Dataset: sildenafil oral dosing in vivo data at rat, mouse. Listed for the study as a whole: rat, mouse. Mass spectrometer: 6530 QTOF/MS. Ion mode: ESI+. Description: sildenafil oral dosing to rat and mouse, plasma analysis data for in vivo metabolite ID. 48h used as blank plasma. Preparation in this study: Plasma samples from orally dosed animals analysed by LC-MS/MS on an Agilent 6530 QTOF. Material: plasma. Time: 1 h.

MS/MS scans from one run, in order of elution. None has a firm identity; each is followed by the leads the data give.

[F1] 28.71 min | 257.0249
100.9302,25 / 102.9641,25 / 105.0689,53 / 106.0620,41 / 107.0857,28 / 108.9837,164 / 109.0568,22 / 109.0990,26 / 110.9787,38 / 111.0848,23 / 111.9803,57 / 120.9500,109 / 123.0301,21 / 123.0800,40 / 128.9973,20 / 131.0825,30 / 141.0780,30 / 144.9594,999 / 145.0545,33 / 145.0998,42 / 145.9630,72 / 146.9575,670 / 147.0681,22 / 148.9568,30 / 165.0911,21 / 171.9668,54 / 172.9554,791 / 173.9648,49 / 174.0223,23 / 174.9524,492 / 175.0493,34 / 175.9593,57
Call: Likely inorganic or metal-containing ion.

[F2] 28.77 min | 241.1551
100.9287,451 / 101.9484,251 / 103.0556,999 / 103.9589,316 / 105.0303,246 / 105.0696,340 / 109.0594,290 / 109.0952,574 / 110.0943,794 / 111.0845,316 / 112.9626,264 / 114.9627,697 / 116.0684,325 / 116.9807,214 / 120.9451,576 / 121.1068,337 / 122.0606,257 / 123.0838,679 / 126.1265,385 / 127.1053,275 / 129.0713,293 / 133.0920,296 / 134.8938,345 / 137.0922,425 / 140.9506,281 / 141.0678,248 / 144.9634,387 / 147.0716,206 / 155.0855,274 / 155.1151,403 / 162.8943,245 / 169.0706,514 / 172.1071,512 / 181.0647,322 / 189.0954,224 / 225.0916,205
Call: Best ion formula, uncertain: C12H21N2O3+. Much of the strong signal is not assigned to this ion.

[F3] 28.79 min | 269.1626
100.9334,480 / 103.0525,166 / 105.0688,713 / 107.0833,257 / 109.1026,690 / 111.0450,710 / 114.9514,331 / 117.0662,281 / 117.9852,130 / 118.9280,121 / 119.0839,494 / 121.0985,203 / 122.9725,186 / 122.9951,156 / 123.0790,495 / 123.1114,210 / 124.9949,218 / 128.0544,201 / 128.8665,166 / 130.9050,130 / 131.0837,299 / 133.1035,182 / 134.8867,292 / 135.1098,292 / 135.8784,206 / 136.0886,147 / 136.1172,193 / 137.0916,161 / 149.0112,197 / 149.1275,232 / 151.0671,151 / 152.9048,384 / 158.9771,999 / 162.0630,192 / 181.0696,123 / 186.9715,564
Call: Small ions: 117.0662 C4H9N2O2+.

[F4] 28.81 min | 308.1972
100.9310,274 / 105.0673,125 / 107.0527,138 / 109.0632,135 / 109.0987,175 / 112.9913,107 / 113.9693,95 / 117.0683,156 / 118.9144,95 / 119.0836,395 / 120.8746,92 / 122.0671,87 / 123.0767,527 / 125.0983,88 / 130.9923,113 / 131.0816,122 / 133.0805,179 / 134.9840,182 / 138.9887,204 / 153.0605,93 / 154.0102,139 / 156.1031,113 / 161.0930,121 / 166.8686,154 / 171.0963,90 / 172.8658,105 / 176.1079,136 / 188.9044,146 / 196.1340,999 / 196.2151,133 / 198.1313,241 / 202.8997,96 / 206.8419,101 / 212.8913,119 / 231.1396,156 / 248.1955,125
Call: Best ion formula, uncertain: C16H26N3O3+. Much of the strong signal is not assigned to this ion.

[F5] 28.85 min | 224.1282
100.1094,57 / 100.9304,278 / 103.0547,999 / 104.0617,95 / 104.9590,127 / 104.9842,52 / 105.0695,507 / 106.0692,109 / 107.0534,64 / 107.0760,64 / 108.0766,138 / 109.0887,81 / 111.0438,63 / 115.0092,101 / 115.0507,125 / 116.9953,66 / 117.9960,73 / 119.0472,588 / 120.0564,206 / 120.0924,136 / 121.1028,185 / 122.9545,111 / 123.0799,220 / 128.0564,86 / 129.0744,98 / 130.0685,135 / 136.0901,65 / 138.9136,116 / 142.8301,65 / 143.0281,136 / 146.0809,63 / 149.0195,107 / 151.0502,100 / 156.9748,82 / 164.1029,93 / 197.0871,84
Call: The ion is C12H18NO3+. Much of the strong signal is not assigned to this ion.

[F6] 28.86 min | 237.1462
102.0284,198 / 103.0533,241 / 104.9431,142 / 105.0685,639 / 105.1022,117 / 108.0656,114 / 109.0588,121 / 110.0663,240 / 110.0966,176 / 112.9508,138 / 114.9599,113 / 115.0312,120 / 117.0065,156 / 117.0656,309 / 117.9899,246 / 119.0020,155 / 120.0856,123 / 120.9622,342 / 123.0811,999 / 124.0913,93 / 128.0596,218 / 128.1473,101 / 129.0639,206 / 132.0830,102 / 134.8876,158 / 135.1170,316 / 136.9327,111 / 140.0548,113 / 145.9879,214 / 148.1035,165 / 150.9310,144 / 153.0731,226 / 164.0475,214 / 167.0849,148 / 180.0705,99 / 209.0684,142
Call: Best ion formula, uncertain: C12H22NaO3+. Much of the strong signal is not assigned to this ion.

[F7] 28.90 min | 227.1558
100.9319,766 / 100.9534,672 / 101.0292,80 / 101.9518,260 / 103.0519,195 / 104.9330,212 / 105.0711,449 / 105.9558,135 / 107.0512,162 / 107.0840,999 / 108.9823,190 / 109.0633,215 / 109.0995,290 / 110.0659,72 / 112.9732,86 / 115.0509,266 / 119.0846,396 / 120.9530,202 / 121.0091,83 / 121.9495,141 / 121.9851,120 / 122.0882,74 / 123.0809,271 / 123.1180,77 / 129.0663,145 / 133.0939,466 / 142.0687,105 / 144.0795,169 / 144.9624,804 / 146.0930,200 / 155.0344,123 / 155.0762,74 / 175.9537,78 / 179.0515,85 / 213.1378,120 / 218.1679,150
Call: Not annotated.

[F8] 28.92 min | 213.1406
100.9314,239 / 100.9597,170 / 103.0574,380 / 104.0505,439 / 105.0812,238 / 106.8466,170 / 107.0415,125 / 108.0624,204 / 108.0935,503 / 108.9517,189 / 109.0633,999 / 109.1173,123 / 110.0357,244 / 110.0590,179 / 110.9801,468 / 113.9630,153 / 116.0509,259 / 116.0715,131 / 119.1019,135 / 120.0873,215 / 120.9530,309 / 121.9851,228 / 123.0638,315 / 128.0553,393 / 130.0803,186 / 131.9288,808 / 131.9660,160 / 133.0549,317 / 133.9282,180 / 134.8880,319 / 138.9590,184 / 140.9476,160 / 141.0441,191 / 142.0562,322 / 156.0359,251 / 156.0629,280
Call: Small ions: 104.0505 C7H6N+.

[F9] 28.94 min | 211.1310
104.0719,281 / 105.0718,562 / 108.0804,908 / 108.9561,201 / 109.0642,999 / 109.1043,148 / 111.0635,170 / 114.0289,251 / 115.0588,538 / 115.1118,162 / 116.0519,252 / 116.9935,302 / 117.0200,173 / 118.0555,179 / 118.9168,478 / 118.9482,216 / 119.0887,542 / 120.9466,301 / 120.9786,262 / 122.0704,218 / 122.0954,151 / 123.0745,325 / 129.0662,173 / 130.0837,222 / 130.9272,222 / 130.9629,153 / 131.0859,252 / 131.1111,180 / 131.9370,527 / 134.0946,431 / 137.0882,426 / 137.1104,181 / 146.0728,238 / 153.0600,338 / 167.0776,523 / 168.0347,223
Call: Unassigned.

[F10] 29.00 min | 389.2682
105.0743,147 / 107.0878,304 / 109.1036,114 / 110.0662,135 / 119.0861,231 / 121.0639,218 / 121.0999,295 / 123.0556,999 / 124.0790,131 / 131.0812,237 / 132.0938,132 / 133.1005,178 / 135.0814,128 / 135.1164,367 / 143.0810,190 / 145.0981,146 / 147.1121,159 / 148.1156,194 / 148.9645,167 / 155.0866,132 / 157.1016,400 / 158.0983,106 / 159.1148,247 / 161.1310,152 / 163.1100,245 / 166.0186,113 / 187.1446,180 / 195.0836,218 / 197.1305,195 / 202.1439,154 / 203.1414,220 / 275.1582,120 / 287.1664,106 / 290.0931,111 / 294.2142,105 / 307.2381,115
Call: Best ion formula, uncertain: C24H37O4+. Much of the strong signal is not assigned to this ion.

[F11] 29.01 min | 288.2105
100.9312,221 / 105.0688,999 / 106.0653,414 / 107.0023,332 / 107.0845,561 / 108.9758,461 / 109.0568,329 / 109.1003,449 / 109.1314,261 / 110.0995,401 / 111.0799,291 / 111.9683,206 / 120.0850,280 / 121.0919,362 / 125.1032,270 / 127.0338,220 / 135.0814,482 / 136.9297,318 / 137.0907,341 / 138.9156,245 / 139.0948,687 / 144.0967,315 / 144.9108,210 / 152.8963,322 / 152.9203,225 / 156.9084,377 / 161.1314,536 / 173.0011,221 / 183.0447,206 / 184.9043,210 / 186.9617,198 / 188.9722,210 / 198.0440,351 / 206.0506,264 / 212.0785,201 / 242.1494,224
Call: No annotation.

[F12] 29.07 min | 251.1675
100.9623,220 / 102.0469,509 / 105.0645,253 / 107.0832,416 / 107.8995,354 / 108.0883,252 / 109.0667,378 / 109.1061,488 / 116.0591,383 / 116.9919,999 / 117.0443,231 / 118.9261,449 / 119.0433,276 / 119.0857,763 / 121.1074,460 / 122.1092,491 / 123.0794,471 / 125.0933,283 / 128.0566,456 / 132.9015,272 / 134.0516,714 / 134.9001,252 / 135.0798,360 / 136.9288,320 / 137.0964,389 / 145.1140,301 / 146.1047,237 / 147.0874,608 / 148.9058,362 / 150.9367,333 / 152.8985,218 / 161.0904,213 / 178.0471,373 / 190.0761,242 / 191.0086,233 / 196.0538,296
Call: No annotation.

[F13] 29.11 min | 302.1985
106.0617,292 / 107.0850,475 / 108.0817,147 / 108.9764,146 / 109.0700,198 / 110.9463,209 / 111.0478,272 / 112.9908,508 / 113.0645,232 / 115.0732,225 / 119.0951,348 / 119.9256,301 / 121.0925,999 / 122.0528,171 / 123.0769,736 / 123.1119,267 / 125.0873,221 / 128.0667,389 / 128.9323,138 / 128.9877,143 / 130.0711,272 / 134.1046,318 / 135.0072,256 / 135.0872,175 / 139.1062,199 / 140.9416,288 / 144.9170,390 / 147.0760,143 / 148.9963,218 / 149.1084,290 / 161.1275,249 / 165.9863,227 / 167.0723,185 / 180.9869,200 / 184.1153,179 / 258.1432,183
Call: Small ions: 108.0817 C7H10N+, 107.0850 C8H11+.

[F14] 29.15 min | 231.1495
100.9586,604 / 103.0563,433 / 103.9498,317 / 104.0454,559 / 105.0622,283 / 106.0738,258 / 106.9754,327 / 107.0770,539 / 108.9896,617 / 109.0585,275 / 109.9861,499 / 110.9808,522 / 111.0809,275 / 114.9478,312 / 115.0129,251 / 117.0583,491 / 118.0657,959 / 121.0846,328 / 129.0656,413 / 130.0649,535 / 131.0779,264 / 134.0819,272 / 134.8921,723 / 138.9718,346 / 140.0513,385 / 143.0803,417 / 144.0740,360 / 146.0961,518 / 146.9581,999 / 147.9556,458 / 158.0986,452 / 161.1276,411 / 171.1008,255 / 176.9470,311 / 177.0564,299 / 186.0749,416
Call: Best ion formula, uncertain: C14H19N2O+. Much of the strong signal is not assigned to this ion.

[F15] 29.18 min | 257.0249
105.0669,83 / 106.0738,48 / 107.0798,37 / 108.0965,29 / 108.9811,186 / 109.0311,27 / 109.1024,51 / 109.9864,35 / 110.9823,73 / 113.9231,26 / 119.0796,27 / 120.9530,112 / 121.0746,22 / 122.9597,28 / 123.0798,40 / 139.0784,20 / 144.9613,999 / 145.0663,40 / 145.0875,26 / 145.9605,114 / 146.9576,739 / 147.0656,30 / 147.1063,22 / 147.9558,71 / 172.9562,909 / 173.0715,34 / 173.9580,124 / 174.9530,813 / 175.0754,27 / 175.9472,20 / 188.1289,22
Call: Likely inorganic or metal-containing ion.

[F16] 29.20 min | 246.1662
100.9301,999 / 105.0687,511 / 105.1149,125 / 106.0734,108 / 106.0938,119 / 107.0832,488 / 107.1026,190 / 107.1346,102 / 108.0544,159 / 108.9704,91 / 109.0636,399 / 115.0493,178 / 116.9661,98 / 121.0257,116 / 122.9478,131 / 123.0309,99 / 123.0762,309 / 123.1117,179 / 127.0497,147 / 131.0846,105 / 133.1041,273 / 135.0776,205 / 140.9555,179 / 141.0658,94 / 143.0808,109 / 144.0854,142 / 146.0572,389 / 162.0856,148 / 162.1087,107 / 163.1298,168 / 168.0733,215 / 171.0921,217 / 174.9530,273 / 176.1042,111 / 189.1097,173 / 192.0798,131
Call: Unknown.
